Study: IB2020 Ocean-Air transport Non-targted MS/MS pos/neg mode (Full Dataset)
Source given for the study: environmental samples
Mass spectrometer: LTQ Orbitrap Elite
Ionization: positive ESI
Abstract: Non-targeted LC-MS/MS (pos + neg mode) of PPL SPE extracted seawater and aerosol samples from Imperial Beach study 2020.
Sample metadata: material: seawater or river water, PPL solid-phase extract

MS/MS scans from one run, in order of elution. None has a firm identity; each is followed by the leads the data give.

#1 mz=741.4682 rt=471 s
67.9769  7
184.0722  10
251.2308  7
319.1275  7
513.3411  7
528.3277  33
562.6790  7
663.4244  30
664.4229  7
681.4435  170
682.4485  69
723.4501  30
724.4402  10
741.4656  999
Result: Ion formula probably C45H66NaO7+. A better scan would help confirm this.
Peaks: 741.4656: precursor; 681.4435: C43H62NaO5+ (C2H4O2 lost); 663.4244: C41H59O7+ (C4H7Na lost)

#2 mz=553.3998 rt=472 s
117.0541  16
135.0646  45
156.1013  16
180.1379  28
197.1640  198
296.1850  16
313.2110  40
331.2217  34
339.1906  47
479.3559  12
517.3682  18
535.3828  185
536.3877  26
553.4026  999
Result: By mass alone: 156.1013 C8H14NO2+, 135.0646 C5H11O4+, 117.0541 C5H9O3+.

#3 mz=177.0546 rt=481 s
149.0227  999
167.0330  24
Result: [M+H-H2O]+ of C10H10O4; best candidate, uncertain: Monoethyl phthalate, CCOC(=O)c1ccccc1C(=O)O.
Peaks: 149.0227: C8H5O3+ (C2H4 lost)
Possible structures for C10H10O4 [M+H-H2O]+ (probability): Monoethyl phthalate, CCOC(=O)c1ccccc1C(=O)O: 0.65; not listed: 0.35

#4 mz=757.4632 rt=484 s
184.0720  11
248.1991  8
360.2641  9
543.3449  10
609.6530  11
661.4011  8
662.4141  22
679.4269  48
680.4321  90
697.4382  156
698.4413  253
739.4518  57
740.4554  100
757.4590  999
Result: Ion formula probably C42H65N2O10+. A better scan would help confirm this.
Peaks: 757.4590: precursor; 740.4554: C42H64N2O9+•; 697.4382: C40H61N2O8+ (C2H4O2 lost); 680.4321: C37H62NO10+ (C5H3N lost); 679.4269: C40H59N2O7+ (C2H6O3 lost)

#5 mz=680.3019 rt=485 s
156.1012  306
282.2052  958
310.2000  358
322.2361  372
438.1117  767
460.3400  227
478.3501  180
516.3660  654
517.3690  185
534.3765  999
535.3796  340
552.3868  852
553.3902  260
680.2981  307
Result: By mass alone: 156.1012 C8H14NO2+.

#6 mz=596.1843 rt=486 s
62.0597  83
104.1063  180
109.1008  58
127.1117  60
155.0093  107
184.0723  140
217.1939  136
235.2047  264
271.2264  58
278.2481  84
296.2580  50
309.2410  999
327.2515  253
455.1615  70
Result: By mass alone: 109.1008 C8H13+, 104.1063 C5H14NO+, 62.0597 C2H8NO+.

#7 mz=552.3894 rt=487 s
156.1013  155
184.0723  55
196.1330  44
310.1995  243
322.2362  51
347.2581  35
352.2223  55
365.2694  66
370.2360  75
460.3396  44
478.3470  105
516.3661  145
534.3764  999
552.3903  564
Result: Mass differences fit H2O to 534.3764, 2 H2O to 516.3661. By mass alone: 156.1013 C8H14NO2+.

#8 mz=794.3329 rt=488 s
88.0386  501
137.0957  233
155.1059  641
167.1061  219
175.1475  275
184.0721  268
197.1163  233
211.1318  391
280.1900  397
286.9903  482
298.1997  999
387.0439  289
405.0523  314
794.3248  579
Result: By mass alone: 167.1061 C10H15O2+, 155.1059 C9H15O2+, 137.0957 C9H13O+, 88.0386 C3H6NO2+.

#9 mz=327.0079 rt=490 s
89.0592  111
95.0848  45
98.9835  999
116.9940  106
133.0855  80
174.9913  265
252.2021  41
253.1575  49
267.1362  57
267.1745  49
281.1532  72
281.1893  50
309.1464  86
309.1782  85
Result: Ion C9H19Cl3O4P+, likely [M+H]+ of C9H18Cl3O4P; structure open. A better scan would help confirm this.
Peaks: 95.0848: C7H11+
Possible structures for C9H18Cl3O4P [M+H]+ (probability): Tris(1-chloro-2-propyl)phosphate, CC(CCl)OP(=O)(OC(C)CCl)OC(C)CCl: 0.17; Tris(2-chloropropyl) phosphate, CC(Cl)COP(=O)(OCC(C)Cl)OCC(C)Cl: 0.09; not listed: 0.74

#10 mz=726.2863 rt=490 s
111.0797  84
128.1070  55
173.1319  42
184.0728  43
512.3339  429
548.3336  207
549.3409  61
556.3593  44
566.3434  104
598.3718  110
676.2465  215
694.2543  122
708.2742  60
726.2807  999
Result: Mass differences fit H2O to 708.2742. By mass alone: 173.1319 C13H17+, 111.0797 C7H11O+.

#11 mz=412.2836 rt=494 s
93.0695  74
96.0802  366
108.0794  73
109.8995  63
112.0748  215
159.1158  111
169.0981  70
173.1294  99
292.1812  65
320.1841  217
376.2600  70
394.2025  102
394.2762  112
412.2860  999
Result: Mass differences fit 2 H2O to 376.2600. By mass alone: 159.1158 C12H15+, 112.0748 C6H10NO+, 96.0802 C6H10N+, 93.0695 C7H9+.

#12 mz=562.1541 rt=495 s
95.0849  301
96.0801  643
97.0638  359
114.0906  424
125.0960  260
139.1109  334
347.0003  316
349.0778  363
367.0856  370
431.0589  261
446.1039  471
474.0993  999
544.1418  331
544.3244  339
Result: Mass differences fit H2O to 544.1418. Candidate ion formulas, none certain: C26H28NO13+, score 0.83. Assuming C26H28NO13+: fragment formulas: 544.1418 C26H26NO12+, 474.0993 C22H20NO11+, 431.0589 C20H15O11+, 367.0856 C13H19O12+, 139.1109 C9H15O+, 125.0960 C8H13O+, 114.0906 C6H12NO+, 97.0638 C6H9O+, 96.0801 C6H10N+, 95.0849 C7H11+.

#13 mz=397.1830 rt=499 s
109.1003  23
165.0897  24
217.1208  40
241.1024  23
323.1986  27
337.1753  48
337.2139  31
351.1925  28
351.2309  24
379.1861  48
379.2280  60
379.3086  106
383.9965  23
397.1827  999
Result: Ion formula probably C18H30NaO8+. The call may need more than this one scan.

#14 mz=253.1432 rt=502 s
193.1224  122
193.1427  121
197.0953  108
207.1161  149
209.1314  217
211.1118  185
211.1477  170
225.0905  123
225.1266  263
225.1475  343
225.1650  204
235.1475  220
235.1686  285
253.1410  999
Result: Ion formula probably C14H21O4+.

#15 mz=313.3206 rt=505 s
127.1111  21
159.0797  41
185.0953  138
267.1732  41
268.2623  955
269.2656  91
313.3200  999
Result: Likely N-[3-(dimethylamino)propyl]tetradecanamide, CCCCCCCCCCCCCC(=O)NCCCN(C)C or a close isomer (C19H40N2O, [M+H]+).
Peaks: 313.3200: precursor; 268.2623: C17H34NO+ (C2H7N lost)
Possible structures for C19H40N2O [M+H]+ (probability): N-[3-(dimethylamino)propyl]tetradecanamide, CCCCCCCCCCCCCC(=O)NCCCN(C)C: 0.72; N-[3-(dimethylamino)propyl]-2-hexyloctanamide, CCCCCCC(CCCCCC)C(=O)NCCCN(C)C: 0.03; not listed: 0.25

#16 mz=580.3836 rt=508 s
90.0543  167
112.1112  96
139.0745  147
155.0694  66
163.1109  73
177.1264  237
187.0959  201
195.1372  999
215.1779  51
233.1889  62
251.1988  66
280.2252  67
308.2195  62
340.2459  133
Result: Ion formula probably C32H54NO8+.
Peaks: 340.2459: C19H34NO4+; 280.2252: C17H30NO2+; 251.1988: C16H27O2+; 233.1889: C16H25O+; 215.1779: C16H23+; 195.1372: C12H19O2+; 187.0959: C9H15O4+; 177.1264: C12H17O+; 163.1109: C11H15O+; 155.0694: C8H11O3+; 139.0745: C8H11O2+; 112.1112: C7H14N+; 90.0543: C3H8NO2+

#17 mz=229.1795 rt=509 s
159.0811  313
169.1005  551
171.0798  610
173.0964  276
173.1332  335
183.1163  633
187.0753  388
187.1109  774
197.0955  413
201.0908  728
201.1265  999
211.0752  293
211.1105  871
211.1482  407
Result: Composition C13H25O3+; not identified further. A better scan would help confirm this.

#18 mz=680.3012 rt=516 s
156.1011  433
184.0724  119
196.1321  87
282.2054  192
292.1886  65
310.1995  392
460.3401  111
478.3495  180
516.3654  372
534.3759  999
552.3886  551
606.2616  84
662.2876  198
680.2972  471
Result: Mass differences fit H2O to 662.2876. By mass alone: 156.1011 C8H14NO2+.

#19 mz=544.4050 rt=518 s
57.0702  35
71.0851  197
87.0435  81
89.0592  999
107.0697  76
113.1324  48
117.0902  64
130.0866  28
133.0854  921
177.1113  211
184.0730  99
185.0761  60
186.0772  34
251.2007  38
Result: [M+NH4]+ of C26H54O10; best candidate, uncertain: CCCCCCCCOCCOCCOCCOCCOCCOCCOCCOCCOCCO. Likely class: Organooxygen compounds.
Peaks: 177.1113: C8H17O4+; 133.0854: C6H13O3+; 117.0902: C6H13O2+; 113.1324: C8H17+; 107.0697: C4H11O3+; 89.0592: C4H9O2+; 87.0435: C4H7O2+; 71.0851: C5H11+
Possible structures for C26H54O10 [M+NH4]+ (probability): CCCCCCCCOCCOCCOCCOCCOCCOCCOCCOCCOCCO: 0.56; CCCCC(CC)COCCOCCOCCOCCOCCOCCOCCOCCOCCO: 0.07; not listed: 0.37

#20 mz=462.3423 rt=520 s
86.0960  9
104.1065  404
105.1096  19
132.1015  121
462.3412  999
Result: [M+H]+ of C24H47NO7; a weak lead is LDGCC 14:0, CCCCCCCCCCCCCC(=O)OCC(O)COC(OCC[N+](C)(C)C)C(=O)[O-] or something close to it.
Peaks: 462.3412: precursor; 132.1015: C6H14NO2+; 104.1065: C5H14NO+
Possible structures for C24H47NO7 [M+H]+ (probability): LDGCC 14:0, CCCCCCCCCCCCCC(=O)OCC(O)COC(OCC[N+](C)(C)C)C(=O)[O-]: 0.63; not listed: 0.37

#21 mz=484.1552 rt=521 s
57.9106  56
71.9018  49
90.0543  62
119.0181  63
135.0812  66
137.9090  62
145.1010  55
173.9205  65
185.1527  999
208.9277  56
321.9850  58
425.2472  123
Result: By mass alone: 145.1010 C11H13+, 90.0543 C3H8NO2+.

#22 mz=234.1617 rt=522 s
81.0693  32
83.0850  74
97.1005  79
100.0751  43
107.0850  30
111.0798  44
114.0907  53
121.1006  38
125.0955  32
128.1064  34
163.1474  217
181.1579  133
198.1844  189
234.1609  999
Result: Ion formula probably C12H25ClNO+.
Peaks: 234.1609: precursor; 198.1844: C12H24NO+ (HCl lost); 128.1064: C7H14NO+; 125.0955: C8H13O+; 121.1006: C9H13+; 114.0907: C6H12NO+; 111.0798: C7H11O+; 107.0850: C8H11+; 100.0751: C5H10NO+; 97.1005: C7H13+; 83.0850: C6H11+; 81.0693: C6H9+

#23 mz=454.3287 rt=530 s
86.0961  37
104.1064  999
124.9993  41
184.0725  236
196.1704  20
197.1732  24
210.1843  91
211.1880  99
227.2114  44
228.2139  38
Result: Probably LPC O-14:0, C22H48NO6P, as [M+H]+.
Peaks: 210.1843: C13H24NO+; 184.0725: C5H15NO4P+; 124.9993: C2H6O4P+; 104.1064: C5H14NO+

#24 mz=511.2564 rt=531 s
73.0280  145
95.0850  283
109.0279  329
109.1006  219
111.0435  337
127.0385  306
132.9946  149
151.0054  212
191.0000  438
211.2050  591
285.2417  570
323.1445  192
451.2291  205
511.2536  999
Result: Probably SQMG 14:0, C23H44O11S, as [M+H-H2O]+.
Peaks: 511.2536: precursor; 285.2417: C17H33O3+; 211.2050: C14H27O+; 191.0000: C6H7O5S+; 151.0054: C4H7O4S+; 132.9946: C4H5O3S+; 127.0385: C6H7O3+; 111.0435: C6H7O2+; 109.1006: C8H13+; 109.0279: C6H5O2+; 95.0850: C7H11+; 73.0280: C3H5O2+

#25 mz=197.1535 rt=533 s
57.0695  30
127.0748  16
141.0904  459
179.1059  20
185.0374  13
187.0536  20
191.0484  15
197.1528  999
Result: Ion C12H21O2+, likely [M+H]+ of C12H20O2; structure open.
Peaks: 197.1528: precursor; 141.0904: C8H13O2+ (C4H8 lost); 57.0695: C4H9+

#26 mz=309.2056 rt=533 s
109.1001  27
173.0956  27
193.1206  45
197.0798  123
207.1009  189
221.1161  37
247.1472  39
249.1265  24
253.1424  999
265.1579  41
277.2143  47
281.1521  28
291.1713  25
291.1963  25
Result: Ion C18H29O4+, likely [M+H]+ of C18H28O4; structure open.
Peaks: 253.1424: C14H21O4+ (C4H8 lost); 207.1009: C12H15O3+; 197.0798: C10H13O4+; 193.1206: C12H17O2+

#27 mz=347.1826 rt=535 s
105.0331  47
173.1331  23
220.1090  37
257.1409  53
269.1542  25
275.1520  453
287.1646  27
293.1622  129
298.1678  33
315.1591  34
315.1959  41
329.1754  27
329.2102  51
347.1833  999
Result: Ion formula probably C18H28NaO5+. A better scan would help confirm this.

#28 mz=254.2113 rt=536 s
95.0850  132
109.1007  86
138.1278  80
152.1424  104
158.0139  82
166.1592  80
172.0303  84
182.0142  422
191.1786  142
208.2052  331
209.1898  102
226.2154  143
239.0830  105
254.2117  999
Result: Composition C15H28NO2+; not identified further.
Peaks: 254.2117: precursor; 226.2154: C14H28NO+ (CO lost); 209.1898: C14H25O+ (CH3NO lost); 208.2052: C14H26N+ (CH2O2 lost); 191.1786: C14H23+ (CH5NO2 lost); 152.1424: C10H18N+; 138.1278: C9H16N+; 109.1007: C8H13+; 95.0850: C7H11+

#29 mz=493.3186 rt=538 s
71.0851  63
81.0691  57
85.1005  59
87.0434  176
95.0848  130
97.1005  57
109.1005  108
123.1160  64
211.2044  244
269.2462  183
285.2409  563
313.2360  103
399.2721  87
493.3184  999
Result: Candidate ion formulas, none certain: C25H49O7S+, score 0.83. Top candidate: [M+H]+ of C25H48O7S. Assuming C25H49O7S+: fragment formulas: 399.2721 C22H39O6+, 313.2360 C18H33O4+, 285.2409 C17H33O3+, 269.2462 C17H33O2+, 211.2044 C14H27O+, 123.1160 C9H15+, 109.1005 C8H13+, 97.1005 C7H13+, 95.0848 C7H11+, 87.0434 C4H7O2+, 85.1005 C6H13+, 81.0691 C6H9+, 71.0851 C5H11+.
